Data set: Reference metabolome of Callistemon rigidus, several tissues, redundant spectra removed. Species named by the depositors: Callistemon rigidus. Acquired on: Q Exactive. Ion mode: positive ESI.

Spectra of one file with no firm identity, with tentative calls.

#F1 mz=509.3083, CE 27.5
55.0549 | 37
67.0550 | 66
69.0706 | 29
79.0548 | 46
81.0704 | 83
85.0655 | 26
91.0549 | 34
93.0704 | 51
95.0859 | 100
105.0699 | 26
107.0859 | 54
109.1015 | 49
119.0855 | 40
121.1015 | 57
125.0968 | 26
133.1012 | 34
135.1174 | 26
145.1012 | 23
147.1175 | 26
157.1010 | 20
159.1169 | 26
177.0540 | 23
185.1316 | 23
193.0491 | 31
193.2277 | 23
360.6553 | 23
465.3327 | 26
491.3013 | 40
Fragments with one fitting formula: 159.1169 C12H15+, 157.1010 C12H13+, 147.1175 C11H15+, 145.1012 C11H13+, 135.1174 C10H15+, 133.1012 C10H13+, 125.0968 C8H13O+, 121.1015 C9H13+, 119.0855 C9H11+, 109.1015 C8H13+, 107.0859 C8H11+, 105.0699 C8H9+, 95.0859 C7H11+, 93.0704 C7H9+, 91.0549 C7H7+, 85.0655 C5H9O+, 81.0704 C6H9+, 79.0548 C6H7+.

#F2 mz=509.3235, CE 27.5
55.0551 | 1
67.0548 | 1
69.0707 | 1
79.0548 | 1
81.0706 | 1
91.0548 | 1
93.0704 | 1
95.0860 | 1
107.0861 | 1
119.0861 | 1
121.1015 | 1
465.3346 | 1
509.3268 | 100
Ion formula probably C30H46NaO5+.
Peak assignments: 55.0551 C4H7+ | 67.0548 C5H7+ | 69.0707 C5H9+ | 79.0548 C6H7+ | 81.0706 C6H9+ | 91.0548 C7H7+ | 93.0704 C7H9+ | 95.0860 C7H11+ | 107.0861 C8H11+ | 119.0861 C9H11+ | 121.1015 C9H13+ | 465.3346 C29H46NaO3+ | 509.3268 precursor

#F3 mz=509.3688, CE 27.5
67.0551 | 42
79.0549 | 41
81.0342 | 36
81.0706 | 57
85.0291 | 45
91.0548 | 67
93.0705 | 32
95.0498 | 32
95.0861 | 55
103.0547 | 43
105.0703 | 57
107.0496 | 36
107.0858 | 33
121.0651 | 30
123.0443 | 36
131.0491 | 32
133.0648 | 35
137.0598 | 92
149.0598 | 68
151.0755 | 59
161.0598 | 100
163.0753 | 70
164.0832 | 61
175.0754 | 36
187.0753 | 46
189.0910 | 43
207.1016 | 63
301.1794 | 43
Fragments with one fitting formula: 123.0443 C7H7O2+, 121.0651 C8H9O+, 107.0858 C8H11+, 107.0496 C7H7O+, 105.0703 C8H9+, 103.0547 C8H7+, 95.0861 C7H11+, 95.0498 C6H7O+, 93.0705 C7H9+, 91.0548 C7H7+, 85.0291 C4H5O2+, 81.0706 C6H9+, 81.0342 C5H5O+.

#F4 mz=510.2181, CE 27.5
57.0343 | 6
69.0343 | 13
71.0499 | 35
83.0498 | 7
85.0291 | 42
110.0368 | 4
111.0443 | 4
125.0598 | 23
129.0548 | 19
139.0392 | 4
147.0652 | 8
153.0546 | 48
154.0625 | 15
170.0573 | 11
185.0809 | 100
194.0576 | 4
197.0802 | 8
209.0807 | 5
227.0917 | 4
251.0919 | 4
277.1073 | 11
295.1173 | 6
[M+NH4]+ of C21H32O13; a weak lead is COc1cc(OC2OC(CO)C(O)C(O)C2OC2OC(C)C(O)C(O)C2O)cc(OC)c1OC or something close to it.
Peak assignments: 57.0343 C3H5O+ | 69.0343 C4H5O+ | 71.0499 C4H7O+ | 83.0498 C5H7O+ | 85.0291 C4H5O2+ | 111.0443 C6H7O2+ | 125.0598 C7H9O2+ | 129.0548 C6H9O3+ | 139.0392 C7H7O3+ | 147.0652 C6H11O4+ | 153.0546 C8H9O3+ | 154.0625 C8H10O3+• | 170.0573 C8H10O4+• | 185.0809 C9H13O4+ | 197.0802 C10H13O4+ | 209.0807 C11H13O4+ | 227.0917 C11H15O5+ | 251.0919 C13H15O5+ | 277.1073 C15H17O5+

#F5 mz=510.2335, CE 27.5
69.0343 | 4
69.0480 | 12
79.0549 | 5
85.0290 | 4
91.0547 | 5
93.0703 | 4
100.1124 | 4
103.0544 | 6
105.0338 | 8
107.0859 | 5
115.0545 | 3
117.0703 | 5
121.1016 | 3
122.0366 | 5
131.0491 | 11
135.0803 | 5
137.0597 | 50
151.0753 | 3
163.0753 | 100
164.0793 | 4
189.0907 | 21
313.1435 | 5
Ion C25H36NO10+, likely [M+NH4]+ of C25H32O10; structure open.
Peak assignments: 69.0343 C4H5O+ | 79.0549 C6H7+ | 91.0547 C7H7+ | 103.0544 C8H7+ | 105.0338 C7H5O+ | 107.0859 C8H11+ | 117.0703 C9H9+ | 131.0491 C9H7O+ | 135.0803 C9H11O+ | 137.0597 C8H9O2+ | 163.0753 C10H11O2+ | 189.0907 C12H13O2+ | 313.1435 C19H21O4+

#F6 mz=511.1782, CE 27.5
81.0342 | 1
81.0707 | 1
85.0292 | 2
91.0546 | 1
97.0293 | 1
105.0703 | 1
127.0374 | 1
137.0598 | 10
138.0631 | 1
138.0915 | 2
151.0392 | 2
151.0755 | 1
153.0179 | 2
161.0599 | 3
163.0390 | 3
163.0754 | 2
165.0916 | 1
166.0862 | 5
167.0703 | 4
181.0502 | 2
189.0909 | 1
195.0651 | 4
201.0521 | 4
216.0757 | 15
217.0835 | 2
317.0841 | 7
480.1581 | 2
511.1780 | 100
Ion formula probably C22H32NaO12+.
Peak assignments: 81.0342 C5H5O+ | 81.0707 C6H9+ | 85.0292 C4H5O2+ | 91.0546 C7H7+ | 97.0293 C5H5O2+ | 105.0703 C8H9+ | 127.0374 C4H8NaO3+ | 137.0598 C8H9O2+ | 151.0392 C8H7O3+ | 151.0755 C9H11O2+ | 153.0179 C7H5O4+ | 161.0599 C10H9O2+ | 163.0390 C9H7O3+ | 163.0754 C10H11O2+ | 165.0916 C10H13O2+ | 167.0703 C9H11O3+ | 181.0502 C9H9O4+ | 189.0909 C12H13O2+ | 195.0651 C10H11O4+ | 201.0521 C10H10NaO3+ | 216.0757 C11H13NaO3+• | 217.0835 C11H14NaO3+ | 317.0841 C11H18NaO9+ | 511.1780 precursor

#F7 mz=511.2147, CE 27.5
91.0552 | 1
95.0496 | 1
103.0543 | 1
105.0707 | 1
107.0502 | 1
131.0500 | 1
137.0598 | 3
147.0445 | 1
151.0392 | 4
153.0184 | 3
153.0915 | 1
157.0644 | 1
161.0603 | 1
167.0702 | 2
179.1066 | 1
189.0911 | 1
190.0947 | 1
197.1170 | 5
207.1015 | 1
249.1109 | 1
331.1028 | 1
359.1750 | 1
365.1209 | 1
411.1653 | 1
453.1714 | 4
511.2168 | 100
Fragments with one fitting formula: 153.0915 C9H13O2+, 103.0543 C8H7+, 95.0496 C6H7O+.

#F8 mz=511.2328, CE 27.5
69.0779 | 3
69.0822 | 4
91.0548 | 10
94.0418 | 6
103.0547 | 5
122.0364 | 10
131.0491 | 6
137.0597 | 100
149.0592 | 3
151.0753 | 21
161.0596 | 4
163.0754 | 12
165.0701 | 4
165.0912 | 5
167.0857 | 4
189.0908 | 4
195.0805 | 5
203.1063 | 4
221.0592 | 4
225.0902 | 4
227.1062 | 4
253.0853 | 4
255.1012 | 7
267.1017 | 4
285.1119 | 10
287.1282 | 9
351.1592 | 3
Ion formula probably C29H35O8+.
Peak assignments: 91.0548 C7H7+ | 103.0547 C8H7+ | 122.0364 C7H6O2+• | 131.0491 C9H7O+ | 137.0597 C8H9O2+ | 151.0753 C9H11O2+ | 161.0596 C10H9O2+ | 163.0754 C10H11O2+ | 165.0701 C13H9+ | 165.0912 C10H13O2+ | 189.0908 C12H13O2+ | 195.0805 C14H11O+ | 227.1062 C15H15O2+ | 253.0853 C16H13O3+ | 255.1012 C16H15O3+ | 285.1119 C17H17O4+ | 287.1282 C17H19O4+

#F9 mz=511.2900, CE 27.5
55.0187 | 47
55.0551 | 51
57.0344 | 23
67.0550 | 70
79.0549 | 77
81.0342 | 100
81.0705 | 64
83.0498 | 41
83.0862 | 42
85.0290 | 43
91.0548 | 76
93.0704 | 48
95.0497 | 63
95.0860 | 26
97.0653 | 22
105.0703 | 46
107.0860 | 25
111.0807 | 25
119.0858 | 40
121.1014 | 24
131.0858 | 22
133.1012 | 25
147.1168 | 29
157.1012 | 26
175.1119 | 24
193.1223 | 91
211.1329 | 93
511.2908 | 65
Ion C27H43O9+, likely [M+H]+ of C27H42O9; structure open.
Peak assignments: 55.0187 C3H3O+ | 55.0551 C4H7+ | 57.0344 C3H5O+ | 67.0550 C5H7+ | 79.0549 C6H7+ | 81.0342 C5H5O+ | 81.0705 C6H9+ | 83.0498 C5H7O+ | 83.0862 C6H11+ | 85.0290 C4H5O2+ | 91.0548 C7H7+ | 93.0704 C7H9+ | 95.0497 C6H7O+ | 95.0860 C7H11+ | 97.0653 C6H9O+ | 105.0703 C8H9+ | 107.0860 C8H11+ | 111.0807 C7H11O+ | 119.0858 C9H11+ | 121.1014 C9H13+ | 131.0858 C10H11+ | 133.1012 C10H13+ | 147.1168 C11H15+ | 157.1012 C12H13+ | 175.1119 C12H15O+ | 193.1223 C12H17O2+ | 211.1329 C12H19O3+ | 511.2908 precursor

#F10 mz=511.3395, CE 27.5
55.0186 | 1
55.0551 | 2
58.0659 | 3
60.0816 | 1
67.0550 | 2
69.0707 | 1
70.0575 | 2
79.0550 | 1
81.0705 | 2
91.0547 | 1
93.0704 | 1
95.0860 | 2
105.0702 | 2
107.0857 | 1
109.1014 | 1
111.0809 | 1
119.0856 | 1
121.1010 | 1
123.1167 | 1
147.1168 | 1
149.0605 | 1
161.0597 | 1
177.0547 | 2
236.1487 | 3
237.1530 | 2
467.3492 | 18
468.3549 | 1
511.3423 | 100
Likely euscaphic acid, CC1CCC2(C(=O)O)CCC3(C)C(=CCC4C5(C)CC(O)C(O)C(C)(C)C5CCC43C)C2C1(C)O or a close isomer (C30H48O5, [M+Na]+). Likely class: Prenol lipids.
Peak assignments: 55.0186 C3H3O+ | 55.0551 C4H7+ | 67.0550 C5H7+ | 69.0707 C5H9+ | 79.0550 C6H7+ | 81.0705 C6H9+ | 91.0547 C7H7+ | 93.0704 C7H9+ | 95.0860 C7H11+ | 105.0702 C8H9+ | 107.0857 C8H11+ | 109.1014 C8H13+ | 111.0809 C7H11O+ | 119.0856 C9H11+ | 121.1010 C9H13+ | 123.1167 C9H15+ | 147.1168 C11H15+ | 149.0605 C9H9O2+ | 161.0597 C10H9O2+ | 177.0547 C10H9O3+ | 467.3492 C29H48NaO3+ | 511.3423 precursor
Possible structures for C30H48O5 [M+Na]+ (probability): 44% euscaphic acid, CC1CCC2(C(=O)O)CCC3(C)C(=CCC4C5(C)CC(O)C(O)C(C)(C)C5CCC43C)C2C1(C)O | 11% Asiatic Acid, CC1CCC2(C(=O)O)CCC3(C)C(=CCC4C5(C)CC(O)C(O)C(C)(CO)C5CCC43C)C2C1C | 8% uncaric acid, CC1CCC2(C(=O)O)CCC3(C)C(=CCC4C5(C)CCC(O)C(C)(C)C5C(O)CC43C)C2C1(C)O | 6% arjunic acid, CC1(C)CCC2(C(=O)O)CCC3(C)C(=CCC4C5(C)CC(O)C(O)C(C)(C)C5CCC43C)C2C1O | 31% not listed

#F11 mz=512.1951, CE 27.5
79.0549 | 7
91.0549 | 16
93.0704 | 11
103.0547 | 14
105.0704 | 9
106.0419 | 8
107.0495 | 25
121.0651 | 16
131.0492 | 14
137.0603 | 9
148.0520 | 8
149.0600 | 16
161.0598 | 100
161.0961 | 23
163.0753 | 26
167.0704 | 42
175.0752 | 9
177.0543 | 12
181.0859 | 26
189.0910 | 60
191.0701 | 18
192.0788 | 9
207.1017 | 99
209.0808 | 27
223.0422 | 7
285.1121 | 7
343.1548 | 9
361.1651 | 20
Ion formula probably C24H34NO9S+.
Peak assignments: 79.0549 C6H7+ | 91.0549 C7H7+ | 93.0704 C7H9+ | 103.0547 C8H7+ | 105.0704 C8H9+ | 107.0495 C7H7O+ | 121.0651 C8H9O+ | 131.0492 C9H7O+ | 137.0603 C8H9O2+ | 149.0600 C9H9O2+ | 161.0598 C10H9O2+ | 161.0961 C11H13O+ | 163.0753 C10H11O2+ | 167.0704 C9H11O3+ | 175.0752 C11H11O2+ | 177.0543 C10H9O3+ | 181.0859 C10H13O3+ | 189.0910 C12H13O2+ | 191.0701 C11H11O3+ | 207.1017 C12H15O3+ | 209.0808 C11H13O4+ | 223.0422 C11H11O3S+ | 285.1121 C17H17O4+ | 343.1548 C20H23O5+ | 361.1651 C20H25O6+

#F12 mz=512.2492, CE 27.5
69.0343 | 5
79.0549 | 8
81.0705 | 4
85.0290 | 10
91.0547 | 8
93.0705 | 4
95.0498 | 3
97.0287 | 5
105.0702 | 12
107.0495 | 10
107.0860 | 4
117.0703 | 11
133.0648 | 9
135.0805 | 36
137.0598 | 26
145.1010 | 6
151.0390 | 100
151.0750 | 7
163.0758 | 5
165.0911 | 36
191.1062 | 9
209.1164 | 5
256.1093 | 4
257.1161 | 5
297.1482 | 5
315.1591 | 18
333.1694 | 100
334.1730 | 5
Ion formula probably C25H38NO10+.
Peak assignments: 69.0343 C4H5O+ | 79.0549 C6H7+ | 85.0290 C4H5O2+ | 91.0547 C7H7+ | 93.0705 C7H9+ | 97.0287 C5H5O2+ | 105.0702 C8H9+ | 107.0495 C7H7O+ | 107.0860 C8H11+ | 117.0703 C9H9+ | 133.0648 C9H9O+ | 135.0805 C9H11O+ | 137.0598 C8H9O2+ | 145.1010 C11H13+ | 151.0390 C8H7O3+ | 151.0750 C9H11O2+ | 163.0758 C10H11O2+ | 165.0911 C10H13O2+ | 191.1062 C12H15O2+ | 315.1591 C19H23O4+ | 333.1694 C19H25O5+

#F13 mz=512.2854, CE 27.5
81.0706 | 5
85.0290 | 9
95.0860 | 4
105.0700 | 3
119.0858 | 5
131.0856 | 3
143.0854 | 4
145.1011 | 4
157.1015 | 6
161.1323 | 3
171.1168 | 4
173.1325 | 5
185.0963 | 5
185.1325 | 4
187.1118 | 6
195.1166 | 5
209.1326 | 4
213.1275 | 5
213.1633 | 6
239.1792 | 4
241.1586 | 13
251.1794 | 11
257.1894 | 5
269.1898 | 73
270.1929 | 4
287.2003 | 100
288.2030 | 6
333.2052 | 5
Ion C26H42NO9+, likely [M+NH4]+ of C26H38O9; structure open. Likely class: Prenol lipids.
Peak assignments: 81.0706 C6H9+ | 85.0290 C4H5O2+ | 95.0860 C7H11+ | 119.0858 C9H11+ | 157.1015 C12H13+ | 171.1168 C13H15+ | 173.1325 C13H17+ | 185.0963 C13H13O+ | 185.1325 C14H17+ | 187.1118 C13H15O+ | 195.1166 C15H15+ | 213.1275 C15H17O+ | 213.1633 C16H21+ | 241.1586 C17H21O+ | 251.1794 C19H23+ | 257.1894 C18H25O+ | 269.1898 C19H25O+ | 287.2003 C19H27O2+
Possible structures for C26H38O9 [M+NH4]+ (probability): 29% Paniculoside III, C=C1C(=O)C23CCC4C(C)(C(=O)OC5OC(CO)C(O)C(O)C5O)CCCC4(C)C2C(O)CC1C3 | 24% C=CC1(C)C=C2C(=O)C(O)C3C(C)(C)CCCC3(C(=O)OC3OC(CO)C(O)C(O)C3O)C2CC1 | 9% C=CC1(C)C=C2C(O)C(=O)C3C(C)(C)CCCC3(C(=O)OC3OC(CO)C(O)C(O)C3O)C2CC1 | 38% not listed

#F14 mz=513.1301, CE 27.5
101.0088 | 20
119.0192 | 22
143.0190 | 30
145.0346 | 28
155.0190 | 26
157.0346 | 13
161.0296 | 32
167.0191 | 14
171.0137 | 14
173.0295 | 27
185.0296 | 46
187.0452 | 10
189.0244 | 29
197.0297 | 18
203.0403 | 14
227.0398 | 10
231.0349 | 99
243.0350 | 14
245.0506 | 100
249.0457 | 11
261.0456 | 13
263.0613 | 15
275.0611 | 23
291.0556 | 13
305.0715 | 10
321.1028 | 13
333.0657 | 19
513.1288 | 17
Neutral losses: C12H20O10 to 189.0244. Ranked ion formulas (unconfirmed): C23H26N2NaO8S+ 0.17.

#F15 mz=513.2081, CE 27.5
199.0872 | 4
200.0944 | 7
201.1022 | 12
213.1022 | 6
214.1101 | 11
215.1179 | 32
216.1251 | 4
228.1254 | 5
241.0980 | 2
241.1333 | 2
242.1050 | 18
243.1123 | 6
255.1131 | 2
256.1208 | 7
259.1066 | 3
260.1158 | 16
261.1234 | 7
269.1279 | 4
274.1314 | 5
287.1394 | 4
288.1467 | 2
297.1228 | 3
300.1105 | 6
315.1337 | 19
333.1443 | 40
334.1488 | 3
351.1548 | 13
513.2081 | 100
Neutral losses: C6H10O5 to 351.1548, C6H12O6 to 333.1443. Ranked ion formulas (unconfirmed): C23H33N2O11+ 0.84. If right, neutral C23H32N2O11, [M+H]+. If C23H33N2O11+: assigned ions: 351.1548 C17H23N2O6+, 333.1443 C17H21N2O5+, 315.1337 C17H19N2O4+, 287.1394 C16H19N2O3+, 269.1279 C16H17N2O2+, 261.1234 C14H17N2O3+, 255.1131 C15H15N2O2+, 243.1123 C14H15N2O2+, 241.1333 C15H17N2O+, 241.0980 C14H13N2O2+, 215.1179 C13H15N2O+, 213.1022 C13H13N2O+, 201.1022 C12H13N2O+, 199.0872 C12H11N2O+.

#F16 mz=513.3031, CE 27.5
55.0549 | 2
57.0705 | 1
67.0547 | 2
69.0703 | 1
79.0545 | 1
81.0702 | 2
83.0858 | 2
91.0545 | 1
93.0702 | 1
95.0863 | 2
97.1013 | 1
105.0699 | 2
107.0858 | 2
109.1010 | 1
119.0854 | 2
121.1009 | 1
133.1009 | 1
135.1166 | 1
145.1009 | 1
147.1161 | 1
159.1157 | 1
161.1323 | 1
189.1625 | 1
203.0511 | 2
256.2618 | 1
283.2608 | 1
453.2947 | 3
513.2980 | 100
Fragments with one fitting formula: 161.1323 C12H17+, 145.1009 C11H13+, 135.1166 C10H15+, 133.1009 C10H13+, 121.1009 C9H13+, 119.0854 C9H11+, 109.1010 C8H13+, 107.0858 C8H11+, 105.0699 C8H9+, 97.1013 C7H13+, 93.0702 C7H9+, 91.0545 C7H7+, 83.0858 C6H11+, 81.0702 C6H9+, 79.0545 C6H7+, 69.0703 C5H9+, 67.0547 C5H7+, 57.0705 C4H9+, 55.0549 C4H7+.

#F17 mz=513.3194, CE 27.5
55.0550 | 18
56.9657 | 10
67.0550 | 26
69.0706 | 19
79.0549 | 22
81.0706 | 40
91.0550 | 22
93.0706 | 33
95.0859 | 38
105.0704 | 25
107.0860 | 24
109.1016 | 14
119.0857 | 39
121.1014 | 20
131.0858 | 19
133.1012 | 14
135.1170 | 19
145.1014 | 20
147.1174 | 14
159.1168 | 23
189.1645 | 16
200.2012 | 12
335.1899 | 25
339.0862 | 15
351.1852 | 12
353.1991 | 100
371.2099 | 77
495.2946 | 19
Fragments with one fitting formula: 159.1168 C12H15+, 147.1174 C11H15+, 145.1014 C11H13+, 135.1170 C10H15+, 133.1012 C10H13+, 131.0858 C10H11+, 121.1014 C9H13+, 119.0857 C9H11+, 109.1016 C8H13+, 107.0860 C8H11+, 105.0704 C8H9+, 95.0859 C7H11+, 79.0549 C6H7+.

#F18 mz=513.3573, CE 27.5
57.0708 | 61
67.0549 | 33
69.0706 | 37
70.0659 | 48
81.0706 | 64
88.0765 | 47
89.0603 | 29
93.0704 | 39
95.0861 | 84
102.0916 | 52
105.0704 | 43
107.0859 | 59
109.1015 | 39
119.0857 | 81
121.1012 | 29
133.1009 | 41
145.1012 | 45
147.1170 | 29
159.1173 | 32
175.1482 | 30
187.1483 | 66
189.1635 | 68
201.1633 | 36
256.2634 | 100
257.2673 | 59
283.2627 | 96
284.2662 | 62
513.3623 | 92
Fragments with one fitting formula: 159.1173 C12H15+, 147.1170 C11H15+, 145.1012 C11H13+, 133.1009 C10H13+, 121.1012 C9H13+, 119.0857 C9H11+, 109.1015 C8H13+, 107.0859 C8H11+, 105.0704 C8H9+, 102.0916 C5H12NO+, 95.0861 C7H11+, 93.0704 C7H9+, 89.0603 C4H9O2+, 67.0549 C5H7+.

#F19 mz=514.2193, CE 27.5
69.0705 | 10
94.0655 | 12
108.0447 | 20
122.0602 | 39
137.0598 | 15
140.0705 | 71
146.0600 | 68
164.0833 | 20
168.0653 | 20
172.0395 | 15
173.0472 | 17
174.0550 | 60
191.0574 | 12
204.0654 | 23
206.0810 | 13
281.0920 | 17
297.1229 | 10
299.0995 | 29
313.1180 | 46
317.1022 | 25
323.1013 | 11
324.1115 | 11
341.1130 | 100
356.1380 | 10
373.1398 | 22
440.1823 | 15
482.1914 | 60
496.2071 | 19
Ion formula probably C26H32N3O8+.
Peak assignments: 69.0705 C5H9+ | 94.0655 C6H8N+ | 108.0447 C6H6NO+ | 122.0602 C7H8NO+ | 137.0598 C8H9O2+ | 140.0705 C7H10NO2+ | 146.0600 C9H8NO+ | 164.0833 C10H12O2+• | 168.0653 C8H10NO3+ | 172.0395 C10H6NO2+ | 173.0472 C10H7NO2+• | 174.0550 C10H8NO2+ | 191.0574 C10H9NO3+• | 204.0654 C11H10NO3+ | 206.0810 C11H12NO3+ | 281.0920 C16H13N2O3+ | 297.1229 C17H17N2O3+ | 299.0995 C13H17NO7+• | 313.1180 C17H17N2O4+ | 317.1022 C17H17O6+ | 323.1013 C15H17NO7+• | 324.1115 C18H16N2O4+• | 341.1130 C18H17N2O5+ | 356.1380 C19H20N2O5+• | 373.1398 C19H21N2O6+ | 440.1823 C23H26N3O6+ | 482.1914 C25H28N3O7+ | 496.2071 C26H30N3O7+
